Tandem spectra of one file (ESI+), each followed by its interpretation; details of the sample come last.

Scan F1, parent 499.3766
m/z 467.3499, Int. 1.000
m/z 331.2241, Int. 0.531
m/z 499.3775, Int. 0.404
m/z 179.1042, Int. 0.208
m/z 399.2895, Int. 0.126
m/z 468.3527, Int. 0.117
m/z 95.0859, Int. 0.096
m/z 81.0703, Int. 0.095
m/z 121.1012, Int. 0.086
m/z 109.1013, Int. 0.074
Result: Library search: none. Formula: undetermined. By mass alone: 121.1012 C9H13+, 109.1013 C8H13+, 95.0859 C7H11+, 81.0703 C6H9+. Observed at 450 s.

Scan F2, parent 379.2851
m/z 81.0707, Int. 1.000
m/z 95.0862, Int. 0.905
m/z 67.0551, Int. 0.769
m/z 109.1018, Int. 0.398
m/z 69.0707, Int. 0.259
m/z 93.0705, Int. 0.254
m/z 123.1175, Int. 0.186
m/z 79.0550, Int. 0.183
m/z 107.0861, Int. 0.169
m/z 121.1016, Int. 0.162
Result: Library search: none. Formula: undetermined. By mass alone: 123.1175 C9H15+, 121.1016 C9H13+, 109.1018 C8H13+, 107.0861 C8H11+, 93.0705 C7H9+. Observed at 451 s.

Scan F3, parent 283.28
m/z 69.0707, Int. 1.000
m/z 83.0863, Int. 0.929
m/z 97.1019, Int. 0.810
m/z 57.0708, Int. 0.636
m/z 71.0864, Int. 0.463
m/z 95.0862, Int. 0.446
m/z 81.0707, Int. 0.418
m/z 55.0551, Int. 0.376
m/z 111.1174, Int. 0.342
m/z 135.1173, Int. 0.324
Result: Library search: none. Formula: undetermined. Observed at 451 s.

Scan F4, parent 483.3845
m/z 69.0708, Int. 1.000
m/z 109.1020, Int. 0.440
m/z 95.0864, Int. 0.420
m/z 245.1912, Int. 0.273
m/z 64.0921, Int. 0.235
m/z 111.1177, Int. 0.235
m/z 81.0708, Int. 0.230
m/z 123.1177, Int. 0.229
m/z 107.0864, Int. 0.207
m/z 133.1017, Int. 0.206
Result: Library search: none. Formula: undetermined. By mass alone: 133.1017 C10H13+. Observed at 452 s.

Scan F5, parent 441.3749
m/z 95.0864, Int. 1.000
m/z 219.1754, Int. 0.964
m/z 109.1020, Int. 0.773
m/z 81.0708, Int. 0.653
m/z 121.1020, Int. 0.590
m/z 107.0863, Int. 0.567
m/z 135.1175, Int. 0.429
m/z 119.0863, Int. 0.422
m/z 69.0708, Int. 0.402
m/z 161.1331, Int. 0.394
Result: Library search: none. Formula: undetermined. By mass alone: 161.1331 C12H17+, 135.1175 C10H15+. Observed at 452 s.

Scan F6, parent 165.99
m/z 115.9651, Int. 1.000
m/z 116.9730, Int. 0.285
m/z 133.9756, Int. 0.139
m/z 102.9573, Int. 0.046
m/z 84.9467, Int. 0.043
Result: Reads as inorganic or metal-containing ion. Observed at 453 s.

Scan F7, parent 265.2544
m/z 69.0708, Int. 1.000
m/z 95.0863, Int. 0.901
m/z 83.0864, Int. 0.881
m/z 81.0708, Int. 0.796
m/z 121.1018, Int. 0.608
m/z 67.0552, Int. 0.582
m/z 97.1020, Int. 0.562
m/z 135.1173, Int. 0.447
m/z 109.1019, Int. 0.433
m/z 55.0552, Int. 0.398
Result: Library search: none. Formula: undetermined. By mass alone: 135.1173 C10H15+, 121.1018 C9H13+. Observed at 453 s.

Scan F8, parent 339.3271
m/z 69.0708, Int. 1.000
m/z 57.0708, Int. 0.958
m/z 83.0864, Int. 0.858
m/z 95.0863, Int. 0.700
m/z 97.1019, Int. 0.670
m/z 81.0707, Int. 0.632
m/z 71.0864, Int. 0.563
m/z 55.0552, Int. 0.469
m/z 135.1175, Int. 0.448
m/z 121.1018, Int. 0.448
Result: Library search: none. Formula: undetermined. By mass alone: 135.1175 C10H15+, 121.1018 C9H13+. Observed at 453 s.

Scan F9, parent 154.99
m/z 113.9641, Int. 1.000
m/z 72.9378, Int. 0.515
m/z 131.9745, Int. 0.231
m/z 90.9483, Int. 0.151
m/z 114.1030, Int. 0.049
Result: Reads as inorganic or metal-containing ion. Observed at 454 s.

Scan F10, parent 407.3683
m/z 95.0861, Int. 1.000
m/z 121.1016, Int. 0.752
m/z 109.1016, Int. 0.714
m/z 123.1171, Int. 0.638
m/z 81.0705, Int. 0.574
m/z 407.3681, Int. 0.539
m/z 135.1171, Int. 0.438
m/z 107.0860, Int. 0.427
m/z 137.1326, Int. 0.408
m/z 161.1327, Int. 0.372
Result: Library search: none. Formula: undetermined. By mass alone: 161.1327 C12H17+, 137.1326 C10H17+, 135.1171 C10H15+, 123.1171 C9H15+, 121.1016 C9H13+, 109.1016 C8H13+, 107.0860 C8H11+, 95.0861 C7H11+, 81.0705 C6H9+. Observed at 454 s.

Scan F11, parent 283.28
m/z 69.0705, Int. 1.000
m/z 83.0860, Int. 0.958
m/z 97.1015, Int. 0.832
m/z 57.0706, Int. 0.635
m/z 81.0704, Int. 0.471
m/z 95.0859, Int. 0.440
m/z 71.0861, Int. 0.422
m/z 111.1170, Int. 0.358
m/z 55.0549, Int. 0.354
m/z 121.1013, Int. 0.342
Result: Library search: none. Formula: undetermined. By mass alone: 83.0860 C6H11+, 81.0704 C6H9+, 71.0861 C5H11+, 69.0705 C5H9+. Observed at 455 s.

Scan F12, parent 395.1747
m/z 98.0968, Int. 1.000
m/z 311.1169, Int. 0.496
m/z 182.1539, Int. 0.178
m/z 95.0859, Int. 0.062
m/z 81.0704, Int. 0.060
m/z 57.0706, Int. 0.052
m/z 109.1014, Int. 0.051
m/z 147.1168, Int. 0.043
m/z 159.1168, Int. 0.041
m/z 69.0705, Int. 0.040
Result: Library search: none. Formula: undetermined. By mass alone: 109.1014 C8H13+, 98.0968 C6H12N+, 95.0859 C7H11+, 81.0704 C6H9+. Observed at 455 s.

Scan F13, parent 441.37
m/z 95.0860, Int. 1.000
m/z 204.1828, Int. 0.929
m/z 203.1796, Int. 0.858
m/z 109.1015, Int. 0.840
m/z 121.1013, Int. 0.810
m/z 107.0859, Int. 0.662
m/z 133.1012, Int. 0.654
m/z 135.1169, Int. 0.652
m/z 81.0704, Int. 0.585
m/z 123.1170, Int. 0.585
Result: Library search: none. Formula: undetermined. By mass alone: 135.1169 C10H15+, 133.1012 C10H13+, 123.1170 C9H15+, 121.1013 C9H13+, 109.1015 C8H13+, 107.0859 C8H11+, 95.0860 C7H11+, 81.0704 C6H9+. Observed at 456 s.

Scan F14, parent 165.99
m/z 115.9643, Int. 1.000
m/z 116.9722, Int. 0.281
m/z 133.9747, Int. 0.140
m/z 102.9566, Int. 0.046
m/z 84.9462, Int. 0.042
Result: Reads as inorganic or metal-containing ion. Observed at 457 s.

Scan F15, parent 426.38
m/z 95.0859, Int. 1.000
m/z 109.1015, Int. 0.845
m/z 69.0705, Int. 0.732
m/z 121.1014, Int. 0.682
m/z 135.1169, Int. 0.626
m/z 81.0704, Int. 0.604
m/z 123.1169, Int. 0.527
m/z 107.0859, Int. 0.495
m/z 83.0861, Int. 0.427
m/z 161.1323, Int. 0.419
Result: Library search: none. Formula: undetermined. By mass alone: 161.1323 C12H17+, 135.1169 C10H15+, 123.1169 C9H15+, 121.1014 C9H13+, 109.1015 C8H13+, 107.0859 C8H11+, 95.0859 C7H11+, 83.0861 C6H11+, 81.0704 C6H9+, 69.0705 C5H9+. Observed at 458 s.

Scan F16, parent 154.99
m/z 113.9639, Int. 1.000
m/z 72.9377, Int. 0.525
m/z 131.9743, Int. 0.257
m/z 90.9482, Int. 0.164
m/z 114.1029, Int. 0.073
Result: Reads as inorganic or metal-containing ion. Observed at 458 s.

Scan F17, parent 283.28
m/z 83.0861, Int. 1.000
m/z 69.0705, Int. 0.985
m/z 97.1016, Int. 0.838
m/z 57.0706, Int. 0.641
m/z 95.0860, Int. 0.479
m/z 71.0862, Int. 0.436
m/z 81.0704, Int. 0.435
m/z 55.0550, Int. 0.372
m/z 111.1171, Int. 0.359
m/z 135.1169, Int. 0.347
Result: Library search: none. Formula: undetermined. By mass alone: 83.0861 C6H11+, 81.0704 C6H9+, 71.0862 C5H11+, 69.0705 C5H9+. Observed at 458 s.

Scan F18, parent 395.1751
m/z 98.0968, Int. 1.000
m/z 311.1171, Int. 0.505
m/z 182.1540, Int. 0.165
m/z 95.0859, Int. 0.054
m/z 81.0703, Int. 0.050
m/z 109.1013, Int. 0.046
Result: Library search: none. Formula: undetermined. By mass alone: 98.0968 C6H12N+, 95.0859 C7H11+. Observed at 459 s.

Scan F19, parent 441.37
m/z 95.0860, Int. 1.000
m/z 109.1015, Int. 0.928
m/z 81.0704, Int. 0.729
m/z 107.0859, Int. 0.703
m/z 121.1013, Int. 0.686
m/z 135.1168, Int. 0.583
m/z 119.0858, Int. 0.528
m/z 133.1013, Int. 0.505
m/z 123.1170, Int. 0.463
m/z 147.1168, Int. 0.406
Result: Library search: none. Formula: undetermined. By mass alone: 147.1168 C11H15+, 135.1168 C10H15+, 133.1013 C10H13+, 123.1170 C9H15+, 121.1013 C9H13+, 119.0858 C9H11+, 109.1015 C8H13+, 107.0859 C8H11+, 95.0860 C7H11+, 81.0704 C6H9+. Observed at 459 s.

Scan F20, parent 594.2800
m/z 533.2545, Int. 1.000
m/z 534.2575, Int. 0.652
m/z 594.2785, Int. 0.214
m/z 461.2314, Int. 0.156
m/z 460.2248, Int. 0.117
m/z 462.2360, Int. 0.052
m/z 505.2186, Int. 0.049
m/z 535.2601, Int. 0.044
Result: Tentative composition C35H37N4O5+. What was isolated is the M+1 isotope of that ion. Observed at 460 s.

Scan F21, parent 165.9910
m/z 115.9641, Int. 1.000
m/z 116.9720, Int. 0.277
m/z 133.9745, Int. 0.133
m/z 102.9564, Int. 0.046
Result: Reads as inorganic or metal-containing ion. Observed at 460 s.

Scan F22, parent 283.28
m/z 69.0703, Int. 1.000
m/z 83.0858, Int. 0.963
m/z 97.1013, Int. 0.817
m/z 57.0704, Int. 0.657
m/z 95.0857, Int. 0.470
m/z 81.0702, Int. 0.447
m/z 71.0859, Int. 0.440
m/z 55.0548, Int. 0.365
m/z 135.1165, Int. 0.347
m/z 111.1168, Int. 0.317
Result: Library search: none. Formula: undetermined. By mass alone: 83.0858 C6H11+, 81.0702 C6H9+, 71.0859 C5H11+, 69.0703 C5H9+, 57.0704 C4H9+, 55.0548 C4H7+. Observed at 462 s.

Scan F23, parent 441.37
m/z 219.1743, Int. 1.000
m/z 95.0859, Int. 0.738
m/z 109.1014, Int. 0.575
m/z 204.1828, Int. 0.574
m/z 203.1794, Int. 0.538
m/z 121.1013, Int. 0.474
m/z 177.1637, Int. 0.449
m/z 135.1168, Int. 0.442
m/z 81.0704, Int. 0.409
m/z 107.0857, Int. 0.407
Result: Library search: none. Formula: undetermined. By mass alone: 135.1168 C10H15+, 121.1013 C9H13+, 109.1014 C8H13+, 107.0857 C8H11+, 95.0859 C7H11+, 81.0704 C6H9+. Observed at 462 s.

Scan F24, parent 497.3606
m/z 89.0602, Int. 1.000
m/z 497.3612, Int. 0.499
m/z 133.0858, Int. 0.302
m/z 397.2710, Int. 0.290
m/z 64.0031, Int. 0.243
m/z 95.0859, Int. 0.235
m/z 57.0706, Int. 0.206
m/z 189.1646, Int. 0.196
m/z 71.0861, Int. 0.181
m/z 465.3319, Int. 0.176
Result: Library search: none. Formula: undetermined. By mass alone: 133.0858 C6H13O3+, 95.0859 C7H11+, 89.0602 C4H9O2+, 71.0861 C5H11+. Observed at 463 s.

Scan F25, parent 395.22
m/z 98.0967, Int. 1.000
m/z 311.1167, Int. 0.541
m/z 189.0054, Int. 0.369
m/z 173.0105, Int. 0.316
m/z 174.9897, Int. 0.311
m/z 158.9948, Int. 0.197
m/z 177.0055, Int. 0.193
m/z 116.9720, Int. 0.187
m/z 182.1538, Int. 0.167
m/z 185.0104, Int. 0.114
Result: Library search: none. Formula: undetermined. By mass alone: 98.0967 C6H12N+. Observed at 463 s.

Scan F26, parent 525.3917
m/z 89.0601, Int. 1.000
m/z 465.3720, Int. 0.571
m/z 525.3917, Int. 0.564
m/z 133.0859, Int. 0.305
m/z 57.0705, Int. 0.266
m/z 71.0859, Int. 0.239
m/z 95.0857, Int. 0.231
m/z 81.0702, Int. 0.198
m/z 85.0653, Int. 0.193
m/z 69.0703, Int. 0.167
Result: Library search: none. Formula: undetermined. By mass alone: 133.0859 C6H13O3+, 95.0857 C7H11+, 89.0601 C4H9O2+, 85.0653 C5H9O+, 81.0702 C6H9+, 71.0859 C5H11+, 69.0703 C5H9+, 57.0705 C4H9+. Observed at 463 s.

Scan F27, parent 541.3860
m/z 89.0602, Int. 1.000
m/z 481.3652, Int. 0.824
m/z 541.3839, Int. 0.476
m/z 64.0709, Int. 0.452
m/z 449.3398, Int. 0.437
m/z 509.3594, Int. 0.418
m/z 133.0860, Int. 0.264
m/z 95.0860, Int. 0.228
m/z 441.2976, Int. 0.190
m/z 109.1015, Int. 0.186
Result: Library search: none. Formula: undetermined. By mass alone: 133.0860 C6H13O3+, 109.1015 C8H13+, 95.0860 C7H11+, 89.0602 C4H9O2+. Observed at 464 s.

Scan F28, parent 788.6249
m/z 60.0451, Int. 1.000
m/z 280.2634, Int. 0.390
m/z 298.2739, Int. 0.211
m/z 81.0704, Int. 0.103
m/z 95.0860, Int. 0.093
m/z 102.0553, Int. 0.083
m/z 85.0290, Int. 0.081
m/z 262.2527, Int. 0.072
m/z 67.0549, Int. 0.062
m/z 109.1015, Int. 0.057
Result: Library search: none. Formula: undetermined. By mass alone: 109.1015 C8H13+, 102.0553 C4H8NO2+, 95.0860 C7H11+, 85.0290 C4H5O2+, 81.0704 C6H9+. Observed at 465 s.

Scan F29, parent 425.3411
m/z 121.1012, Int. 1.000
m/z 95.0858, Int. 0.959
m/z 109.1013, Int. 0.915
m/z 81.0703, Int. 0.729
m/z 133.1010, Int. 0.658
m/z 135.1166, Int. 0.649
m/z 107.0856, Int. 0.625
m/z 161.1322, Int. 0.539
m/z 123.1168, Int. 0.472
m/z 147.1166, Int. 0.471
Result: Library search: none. Formula: undetermined. By mass alone: 135.1166 C10H15+, 133.1010 C10H13+, 123.1168 C9H15+, 121.1012 C9H13+, 109.1013 C8H13+, 107.0856 C8H11+, 95.0858 C7H11+, 81.0703 C6H9+. Observed at 465 s.

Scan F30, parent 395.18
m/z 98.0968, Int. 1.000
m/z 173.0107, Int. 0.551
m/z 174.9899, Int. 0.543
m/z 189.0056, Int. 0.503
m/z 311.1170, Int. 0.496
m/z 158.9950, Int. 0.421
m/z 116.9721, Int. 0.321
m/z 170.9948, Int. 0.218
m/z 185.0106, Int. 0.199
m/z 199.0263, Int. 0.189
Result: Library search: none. Formula: undetermined. By mass alone: 98.0968 C6H12N+. Observed at 465 s.

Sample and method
Organism: Euphorbiaceae
Instrument: Q-Exactive Plus
Preparation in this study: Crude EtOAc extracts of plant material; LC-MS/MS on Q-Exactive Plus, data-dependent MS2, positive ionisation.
Material: plant crude extract
Setting: New Caledonia
Method: Q-Exactive Plus, ddMS2, positive mode
Extract: ethyl acetate
Dataset: New Caledonian Euphorbiaceae part2
Repository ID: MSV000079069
